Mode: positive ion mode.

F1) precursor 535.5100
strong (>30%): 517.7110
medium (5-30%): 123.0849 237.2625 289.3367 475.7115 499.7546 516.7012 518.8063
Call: Likely inorganic or metal-containing ion. Confidence 0.65. tR 4318 s.

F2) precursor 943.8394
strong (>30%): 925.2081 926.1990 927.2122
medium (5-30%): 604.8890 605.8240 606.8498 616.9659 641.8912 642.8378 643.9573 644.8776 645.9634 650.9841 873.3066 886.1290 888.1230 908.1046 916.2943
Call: Tentative composition C59H111N2O6+. This ion alone may not settle the call. Some main peaks are unassigned, so the spectrum may be mixed. tR 4290 s.

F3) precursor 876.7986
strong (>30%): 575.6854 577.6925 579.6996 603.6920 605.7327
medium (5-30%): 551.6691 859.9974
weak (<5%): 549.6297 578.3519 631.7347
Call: Ion formula C55H106NO6+; adduct and structure open. This scan alone may not settle the call. tR 4304 s.

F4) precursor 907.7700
strong (>30%): 907.7726 [C57H104NaO6+ precursor]
medium (5-30%): 603.5350 625.5166
weak (<5%): 95.0856 [C7H11+] 97.1013 [C7H13+] 109.1011 [C8H13+] 123.1166 [C9H15+] 265.2527 [C18H33O+] 577.5187 599.5012 605.5486 623.5005 [C39H68NaO4+] 627.5305 [C39H72NaO4+] 629.5514 651.5325 [C41H72NaO4+] 653.5526 [C43H73O4+] 795.6788 851.7394
Call: Tentative composition C57H104NaO6+. tR 4299 s.

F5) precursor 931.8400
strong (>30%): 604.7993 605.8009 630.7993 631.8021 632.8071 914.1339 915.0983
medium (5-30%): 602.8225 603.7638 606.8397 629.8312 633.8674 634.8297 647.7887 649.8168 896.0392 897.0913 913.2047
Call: Tentative composition C58H111N2O6+. This ion alone may not settle the call. tR 4298 s.

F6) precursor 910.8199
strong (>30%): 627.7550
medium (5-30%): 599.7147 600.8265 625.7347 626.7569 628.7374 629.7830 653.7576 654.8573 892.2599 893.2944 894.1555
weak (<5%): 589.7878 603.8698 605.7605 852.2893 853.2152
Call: Tentative composition C59H108NO5+. This scan alone may not settle the call. tR 4324 s.

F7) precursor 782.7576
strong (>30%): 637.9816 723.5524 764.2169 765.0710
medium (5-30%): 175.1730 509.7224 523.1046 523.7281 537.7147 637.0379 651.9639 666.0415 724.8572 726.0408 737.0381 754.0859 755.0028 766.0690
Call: Tentative composition C49H100NO5+. This scan alone may not settle the call. tR 4320 s.

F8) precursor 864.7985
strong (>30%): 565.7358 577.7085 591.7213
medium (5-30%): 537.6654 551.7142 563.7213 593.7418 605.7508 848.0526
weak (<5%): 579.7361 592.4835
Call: Tentative composition C54H106NO6+. This scan alone may not settle the call. tR 4305 s.

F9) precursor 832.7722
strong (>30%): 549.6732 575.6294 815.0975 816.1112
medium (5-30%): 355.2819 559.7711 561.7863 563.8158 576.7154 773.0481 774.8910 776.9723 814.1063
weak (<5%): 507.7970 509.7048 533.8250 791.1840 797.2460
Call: Tentative composition C53H102NO5+. This scan alone may not settle the call. tR 4302 s.

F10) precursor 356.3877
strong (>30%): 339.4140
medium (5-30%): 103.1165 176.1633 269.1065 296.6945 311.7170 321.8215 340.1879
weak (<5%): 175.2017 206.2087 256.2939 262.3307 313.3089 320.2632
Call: Tentative composition C23H50NO+. This scan alone may not settle the call. Some main peaks are unassigned, so the spectrum may be mixed. tR 4299 s.

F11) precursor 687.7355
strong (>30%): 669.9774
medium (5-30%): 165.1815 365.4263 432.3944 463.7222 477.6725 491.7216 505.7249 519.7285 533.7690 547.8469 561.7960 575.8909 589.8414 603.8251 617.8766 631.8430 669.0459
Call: Likely inorganic or metal-containing ion. Confidence 0.65. tR 4312 s.

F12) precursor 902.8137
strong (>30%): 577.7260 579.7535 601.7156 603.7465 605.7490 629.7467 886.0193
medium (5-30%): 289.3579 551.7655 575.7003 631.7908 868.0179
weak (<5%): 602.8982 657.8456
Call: Ion formula C57H108NO6+; adduct and structure open. tR 4310 s.

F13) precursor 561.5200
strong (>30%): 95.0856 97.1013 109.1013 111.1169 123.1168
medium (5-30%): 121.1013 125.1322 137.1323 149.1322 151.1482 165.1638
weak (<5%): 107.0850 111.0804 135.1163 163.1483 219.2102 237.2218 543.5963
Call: By mass alone: 165.1638 C12H21+, 151.1482 C11H19+, 149.1322 C11H17+, 137.1323 C10H17+, 125.1322 C9H17+, 123.1168 C9H15+, 121.1013 C9H13+, 111.1169 C8H15+, 109.1013 C8H13+, 97.1013 C7H13+, 95.0856 C7H11+. Candidate ion formulas, none certain: C32H69N2O5+, score 0.35. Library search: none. tR 4324 s.

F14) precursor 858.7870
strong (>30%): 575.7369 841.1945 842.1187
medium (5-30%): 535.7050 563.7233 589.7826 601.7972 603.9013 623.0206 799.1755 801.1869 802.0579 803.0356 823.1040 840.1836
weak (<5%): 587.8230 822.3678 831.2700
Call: Tentative composition C55H104NO5+. This scan alone may not settle the call. tR 4305 s.

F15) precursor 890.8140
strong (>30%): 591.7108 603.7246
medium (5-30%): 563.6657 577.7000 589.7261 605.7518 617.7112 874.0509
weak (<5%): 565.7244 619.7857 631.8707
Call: Ion formula C56H108NO6+; adduct and structure open. This scan alone may not settle the call. tR 4307 s.

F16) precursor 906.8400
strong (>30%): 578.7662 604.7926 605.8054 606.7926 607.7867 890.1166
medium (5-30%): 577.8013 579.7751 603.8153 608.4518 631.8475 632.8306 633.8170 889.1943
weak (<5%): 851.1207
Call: Tentative composition C57H110NO6+. The selected precursor is its M+2 isotope peak. tR 4326 s.

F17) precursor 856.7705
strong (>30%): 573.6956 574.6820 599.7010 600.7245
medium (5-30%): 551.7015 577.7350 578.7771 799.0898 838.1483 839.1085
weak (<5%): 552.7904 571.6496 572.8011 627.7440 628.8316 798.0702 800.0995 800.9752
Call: Tentative composition C55H102NO5+. This scan alone may not settle the call. tR 4283 s.

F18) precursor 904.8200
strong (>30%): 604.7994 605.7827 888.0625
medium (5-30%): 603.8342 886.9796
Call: Tentative composition C57H108NO6+. The selected precursor is its M+2 isotope peak. tR 4285 s.

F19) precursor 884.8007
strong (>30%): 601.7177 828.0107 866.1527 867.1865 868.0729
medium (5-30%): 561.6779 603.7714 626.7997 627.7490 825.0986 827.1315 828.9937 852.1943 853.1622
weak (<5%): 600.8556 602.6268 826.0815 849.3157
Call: Tentative composition C57H106NO5+. This scan alone may not settle the call. tR 4311 s.

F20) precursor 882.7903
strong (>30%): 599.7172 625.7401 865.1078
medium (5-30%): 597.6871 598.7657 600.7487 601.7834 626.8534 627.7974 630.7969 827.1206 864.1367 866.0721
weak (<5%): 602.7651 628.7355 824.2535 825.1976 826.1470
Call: Tentative composition C57H104NO5+. This scan alone may not settle the call. tR 4309 s.

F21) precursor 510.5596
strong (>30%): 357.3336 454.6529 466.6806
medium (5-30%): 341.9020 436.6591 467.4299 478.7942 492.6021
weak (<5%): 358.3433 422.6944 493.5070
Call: Ion formula C34H72NO+; adduct and structure open. This scan alone may not settle the call. tR 4294 s.

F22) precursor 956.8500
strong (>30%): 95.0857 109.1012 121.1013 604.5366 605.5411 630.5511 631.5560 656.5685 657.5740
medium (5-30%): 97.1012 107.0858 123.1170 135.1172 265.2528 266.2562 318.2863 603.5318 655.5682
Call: Tentative composition C61H112NO6+. The selected precursor is its M+2 isotope peak. Confidence 0.62. tR 4305 s.

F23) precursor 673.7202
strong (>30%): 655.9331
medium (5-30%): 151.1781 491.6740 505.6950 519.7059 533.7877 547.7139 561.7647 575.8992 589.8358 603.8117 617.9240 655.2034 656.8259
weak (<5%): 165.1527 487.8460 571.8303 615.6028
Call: Likely inorganic or metal-containing ion. Confidence 0.65. tR 4302 s.

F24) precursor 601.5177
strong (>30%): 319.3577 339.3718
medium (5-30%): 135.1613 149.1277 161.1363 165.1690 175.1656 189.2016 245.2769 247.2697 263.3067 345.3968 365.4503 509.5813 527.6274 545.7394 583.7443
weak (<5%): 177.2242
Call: Tentative composition C39H69O4+. This scan alone may not settle the call. tR 4314 s.

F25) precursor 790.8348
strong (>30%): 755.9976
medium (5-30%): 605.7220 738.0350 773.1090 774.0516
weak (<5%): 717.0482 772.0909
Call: Tentative composition C53H108NO2+. This scan alone may not settle the call. Some main peaks are unassigned, so the spectrum may be mixed. tR 4298 s.

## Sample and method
Species: Homo sapiens
MS platform: LTQ Orbitrap Velos
Material: primary human airway epithelial cells
Treatment: icMERS-CoV infection
Method: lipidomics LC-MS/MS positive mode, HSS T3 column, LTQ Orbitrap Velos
Time: 12 h
Study: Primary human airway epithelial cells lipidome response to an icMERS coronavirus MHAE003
